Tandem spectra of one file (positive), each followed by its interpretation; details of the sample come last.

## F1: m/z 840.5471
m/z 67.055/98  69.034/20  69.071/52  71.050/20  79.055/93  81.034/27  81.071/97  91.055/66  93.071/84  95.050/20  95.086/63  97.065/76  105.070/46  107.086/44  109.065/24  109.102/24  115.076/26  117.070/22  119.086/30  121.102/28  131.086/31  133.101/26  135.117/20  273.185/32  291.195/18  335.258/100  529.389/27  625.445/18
By mass alone: 135.117 C10H15+, 133.101 C10H13+, 131.086 C10H11+, 121.102 C9H13+, 119.086 C9H11+, 117.070 C9H9+, 115.076 C6H11O2+, 109.102 C8H13+, 109.065 C7H9O+, 107.086 C8H11+, 105.070 C8H9+, 97.065 C6H9O+, 95.086 C7H11+, 95.050 C6H7O+, 93.071 C7H9+, 91.055 C7H7+, 81.071 C6H9+, 81.034 C5H5O+, 79.055 C6H7+. Possible markers: 91.055 (benzyl or tropylium). Energy setting: 27.5.

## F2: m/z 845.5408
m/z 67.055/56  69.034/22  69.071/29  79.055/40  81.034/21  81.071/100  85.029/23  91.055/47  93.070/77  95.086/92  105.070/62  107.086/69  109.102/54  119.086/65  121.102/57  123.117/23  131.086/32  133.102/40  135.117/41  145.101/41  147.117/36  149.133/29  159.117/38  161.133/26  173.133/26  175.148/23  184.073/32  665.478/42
Losses from the precursor: C6H12O6 to 665.478. By mass alone: 173.133 C13H17+, 161.133 C12H17+, 159.117 C12H15+, 149.133 C11H17+, 147.117 C11H15+, 145.101 C11H13+, 135.117 C10H15+, 133.102 C10H13+, 131.086 C10H11+, 123.117 C9H15+, 121.102 C9H13+, 119.086 C9H11+, 109.102 C8H13+, 107.086 C8H11+, 105.070 C8H9+, 95.086 C7H11+, 93.070 C7H9+, 91.055 C7H7+, 85.029 C4H5O2+, 81.071 C6H9+, 81.034 C5H5O+, 79.055 C6H7+. Possible markers: 91.055 (benzyl or tropylium). Energy setting: 27.5.

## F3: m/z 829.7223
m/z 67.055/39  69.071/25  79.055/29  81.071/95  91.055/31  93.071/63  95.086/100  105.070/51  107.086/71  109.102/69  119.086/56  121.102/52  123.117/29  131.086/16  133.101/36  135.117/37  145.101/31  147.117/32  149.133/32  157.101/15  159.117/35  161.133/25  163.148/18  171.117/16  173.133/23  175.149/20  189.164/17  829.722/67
By mass alone: 173.133 C13H17+, 171.117 C13H15+, 163.148 C12H19+, 161.133 C12H17+, 159.117 C12H15+, 157.101 C12H13+, 149.133 C11H17+, 147.117 C11H15+, 145.101 C11H13+, 135.117 C10H15+, 133.101 C10H13+, 131.086 C10H11+, 123.117 C9H15+, 121.102 C9H13+, 119.086 C9H11+, 109.102 C8H13+, 107.086 C8H11+, 105.070 C8H9+, 95.086 C7H11+, 93.071 C7H9+, 91.055 C7H7+, 81.071 C6H9+, 79.055 C6H7+. Possible markers: 91.055 (benzyl or tropylium). Energy setting: 27.5.

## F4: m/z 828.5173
m/z 70.066/4  73.029/2  73.066/3  84.081/3  87.045/22(C4H7O2+)  89.060/100(C4H9O2+)  117.091/2  131.071/6(C6H11O3+)  133.086/61(C6H13O3+)  175.097/4(C8H15O4+)  177.112/20(C8H17O4+)  221.138/3
[M+NH4]+ of C36H74O19, probably OCCOCCOCCOCCOCCOCCOCCOCCOCCOCCOCCOCCOCCOCCOCCOCCOCCOCCO. Likely class: Organooxygen compounds. Confidence 0.70. Energy setting: 27.5.
Candidates for C36H74O19 [M+NH4]+, with the chance of each: OCCOCCOCCOCCOCCOCCOCCOCCOCCOCCOCCOCCOCCOCCOCCOCCOCCOCCO, p=0.70 | something else, p=0.30

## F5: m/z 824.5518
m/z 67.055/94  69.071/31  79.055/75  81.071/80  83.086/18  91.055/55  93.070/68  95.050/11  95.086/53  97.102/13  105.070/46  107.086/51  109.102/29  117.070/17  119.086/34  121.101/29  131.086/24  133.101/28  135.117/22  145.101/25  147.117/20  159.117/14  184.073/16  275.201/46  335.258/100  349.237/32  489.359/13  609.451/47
By mass alone: 159.117 C12H15+, 147.117 C11H15+, 145.101 C11H13+, 135.117 C10H15+, 133.101 C10H13+, 131.086 C10H11+, 121.101 C9H13+, 119.086 C9H11+, 117.070 C9H9+, 109.102 C8H13+, 107.086 C8H11+, 105.070 C8H9+, 97.102 C7H13+, 95.086 C7H11+, 95.050 C6H7O+, 93.070 C7H9+, 91.055 C7H7+, 83.086 C6H11+, 81.071 C6H9+, 79.055 C6H7+. Possible markers: 91.055 (benzyl or tropylium). Energy setting: 27.5.

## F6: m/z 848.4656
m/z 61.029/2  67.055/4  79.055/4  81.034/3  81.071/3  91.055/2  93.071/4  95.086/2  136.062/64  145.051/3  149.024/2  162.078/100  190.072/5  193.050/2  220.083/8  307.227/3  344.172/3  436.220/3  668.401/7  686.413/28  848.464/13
Losses from the precursor: C6H10O5 to 686.413. By mass alone: 162.078 C7H8N5+, 136.062 C5H6N5+. Possible markers: 136.062 (protonated adenine). Energy setting: 27.5.

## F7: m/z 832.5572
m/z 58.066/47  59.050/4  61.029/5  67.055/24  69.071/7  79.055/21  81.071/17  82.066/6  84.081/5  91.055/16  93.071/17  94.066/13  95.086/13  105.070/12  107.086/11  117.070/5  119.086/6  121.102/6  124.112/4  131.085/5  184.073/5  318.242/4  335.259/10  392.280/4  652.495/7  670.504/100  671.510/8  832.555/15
Losses from the precursor: C6H10O5 to 670.504. By mass alone: 121.102 C9H13+, 119.086 C9H11+, 107.086 C8H11+, 105.070 C8H9+, 95.086 C7H11+, 94.066 C6H8N+, 93.071 C7H9+, 91.055 C7H7+, 82.066 C5H8N+, 81.071 C6H9+, 79.055 C6H7+. Possible markers: 91.055 (benzyl or tropylium). Energy setting: 27.5.

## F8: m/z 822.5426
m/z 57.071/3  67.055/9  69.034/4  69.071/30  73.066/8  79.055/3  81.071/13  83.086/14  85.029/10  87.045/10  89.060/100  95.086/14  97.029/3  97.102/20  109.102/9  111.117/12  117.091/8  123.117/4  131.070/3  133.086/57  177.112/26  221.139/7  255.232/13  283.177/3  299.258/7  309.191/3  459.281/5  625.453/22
By mass alone: 133.086 C6H13O3+, 117.091 C6H13O2+, 111.117 C8H15+, 109.102 C8H13+, 97.102 C7H13+, 95.086 C7H11+, 89.060 C4H9O2+, 87.045 C4H7O2+, 85.029 C4H5O2+, 83.086 C6H11+, 81.071 C6H9+. Possible markers: 133.086 (polyethylene glycol unit), 89.060 (polyethylene glycol unit). Energy setting: 27.5.

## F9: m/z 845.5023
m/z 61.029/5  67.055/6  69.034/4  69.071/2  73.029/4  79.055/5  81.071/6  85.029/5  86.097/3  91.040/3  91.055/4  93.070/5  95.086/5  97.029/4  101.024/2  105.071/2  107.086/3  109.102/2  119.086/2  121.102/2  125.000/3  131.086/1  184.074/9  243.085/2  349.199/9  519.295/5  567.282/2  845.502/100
By mass alone: 131.086 C10H11+, 121.102 C9H13+, 119.086 C9H11+, 109.102 C8H13+, 107.086 C8H11+, 105.071 C8H9+, 101.024 C4H5O3+, 97.029 C5H5O2+, 95.086 C7H11+, 93.070 C7H9+, 91.055 C7H7+, 91.040 C3H7O3+, 86.097 C5H12N+, 85.029 C4H5O2+, 81.071 C6H9+, 79.055 C6H7+. Possible markers: 91.055 (benzyl or tropylium). Energy setting: 27.5.

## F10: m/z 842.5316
m/z 59.050/100(C3H7O+)  73.029/3  73.066/8(C4H9O+)  87.045/22(C4H7O2+)  89.060/94(C4H9O2+)  103.076/82(C5H11O2+)  117.091/8(C6H13O2+)  131.071/6(C6H11O3+)  133.086/52(C6H13O3+)  147.102/31(C7H15O3+)  175.097/4(C8H15O4+)  177.112/19(C8H17O4+)  221.139/3
Ion C37H80NO19+, likely [M+NH4]+ of C37H76O19; structure open. Confidence 0.80. Energy setting: 27.5.
Candidates for C37H76O19 [M+NH4]+, with the chance of each: COCCOCCOCCOCCOCCOCCOCCOCCOCCOCCOCCOCCOCCOCCOCCOCCOCCOCCO, p=0.49 | something else, p=0.51

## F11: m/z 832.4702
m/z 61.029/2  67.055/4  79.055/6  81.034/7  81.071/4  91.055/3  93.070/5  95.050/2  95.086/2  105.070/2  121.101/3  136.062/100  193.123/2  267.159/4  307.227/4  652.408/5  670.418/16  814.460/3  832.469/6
Losses from the precursor: C6H10O5 to 670.418. By mass alone: 136.062 C5H6N5+, 81.034 C5H5O+, 79.055 C6H7+. Possible markers: 136.062 (protonated adenine). Energy setting: 27.5.

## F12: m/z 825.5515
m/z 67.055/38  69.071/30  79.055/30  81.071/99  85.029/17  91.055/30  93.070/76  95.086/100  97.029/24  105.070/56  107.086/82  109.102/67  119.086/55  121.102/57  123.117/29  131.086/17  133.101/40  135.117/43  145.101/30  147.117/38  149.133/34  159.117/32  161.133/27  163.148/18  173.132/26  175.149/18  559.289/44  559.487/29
By mass alone: 173.132 C13H17+, 163.148 C12H19+, 161.133 C12H17+, 159.117 C12H15+, 149.133 C11H17+, 147.117 C11H15+, 145.101 C11H13+, 135.117 C10H15+, 133.101 C10H13+, 131.086 C10H11+, 123.117 C9H15+, 121.102 C9H13+, 119.086 C9H11+, 109.102 C8H13+, 107.086 C8H11+, 105.070 C8H9+, 97.029 C5H5O2+, 95.086 C7H11+, 93.070 C7H9+, 91.055 C7H7+, 81.071 C6H9+, 79.055 C6H7+. Possible markers: 91.055 (benzyl or tropylium). Energy setting: 27.5.

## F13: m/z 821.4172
m/z 57.034/20(C3H5O+)  61.029/67(C2H5O2+)  67.055/33(C5H7+)  69.034/27(C4H5O+)  73.029/23(C3H5O2+)  79.055/22(C6H7+)  81.034/25(C5H5O+)  81.071/34(C6H9+)  85.029/100(C4H5O2+)  91.040/53(C3H7O3+)  91.055/19(C7H7+)  93.071/26(C7H9+)  95.086/25(C7H11+)  97.029/78(C5H5O2+)  99.045/11(C5H7O2+)  103.040/12(C4H7O3+)  105.070/12(C8H9+)  107.086/13(C8H11+)  109.029/12(C6H5O2+)  109.102/12(C8H13+)  119.086/11(C9H11+)  121.101/12(C9H13+)  127.039/35(C6H7O3+)  145.050/33(C6H9O4+)  163.060/19(C6H11O5+)  261.222/15(C18H29O+)  335.258/54(C21H35O3+)  479.301/14(C27H43O7+)
Best ion formula, uncertain: C39H65O18+. Confidence 0.56. Energy setting: 27.5.

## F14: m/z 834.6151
m/z 69.071/4(C5H9+)  71.086/28(C5H11+)  73.066/10(C4H9O+)  83.086/3  85.102/18(C6H13+)  86.097/3  87.045/15(C4H7O2+)  89.060/100(C4H9O2+)  97.102/5(C7H13+)  99.117/3  111.117/4  117.091/11(C6H13O2+)  125.000/2  125.133/2  131.070/4(C6H11O3+)  133.086/52(C6H13O3+)  161.118/2  175.097/4  177.112/21(C8H17O4+)  183.211/3  184.074/9  221.138/4(C10H21O5+)  227.237/3  271.264/5(C17H35O2+)  315.290/3  834.615/2(C41H88NO15+ (precursor))
Tentatively CCCCCCCCCCCCCOCCOCCOCCOCCOCCOCCOCCOCCOCCOCCOCCOCCOCCOCCO or a related isomer (C41H84O15, [M+NH4]+). Likely class: Organooxygen compounds. Confidence 0.51. Energy setting: 27.5.
Candidates for C41H84O15 [M+NH4]+, with the chance of each: CCCCCCCCCCCCCOCCOCCOCCOCCOCCOCCOCCOCCOCCOCCOCCOCCOCCOCCO, p=0.37 | CC(C)CCCCCCCCCCOCCOCCOCCOCCOCCOCCOCCOCCOCCOCCOCCOCCOCCOCCO, p=0.05 | something else, p=0.58

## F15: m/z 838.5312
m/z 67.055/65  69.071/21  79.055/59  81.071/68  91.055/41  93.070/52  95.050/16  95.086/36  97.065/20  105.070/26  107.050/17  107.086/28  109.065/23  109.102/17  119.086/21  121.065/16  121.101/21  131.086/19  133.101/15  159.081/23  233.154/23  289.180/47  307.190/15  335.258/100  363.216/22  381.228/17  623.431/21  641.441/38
By mass alone: 133.101 C10H13+, 131.086 C10H11+, 121.101 C9H13+, 121.065 C8H9O+, 119.086 C9H11+, 109.102 C8H13+, 109.065 C7H9O+, 107.086 C8H11+, 107.050 C7H7O+, 105.070 C8H9+, 97.065 C6H9O+, 95.086 C7H11+, 95.050 C6H7O+, 93.070 C7H9+, 91.055 C7H7+, 81.071 C6H9+, 79.055 C6H7+. Possible markers: 91.055 (benzyl or tropylium). Energy setting: 27.5.

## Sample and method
Study organism: Lycium chinense
Mass spectrometer: Q Exactive
Project: Reference metabolome of Lycium chinense, several tissues, redundant spectra removed
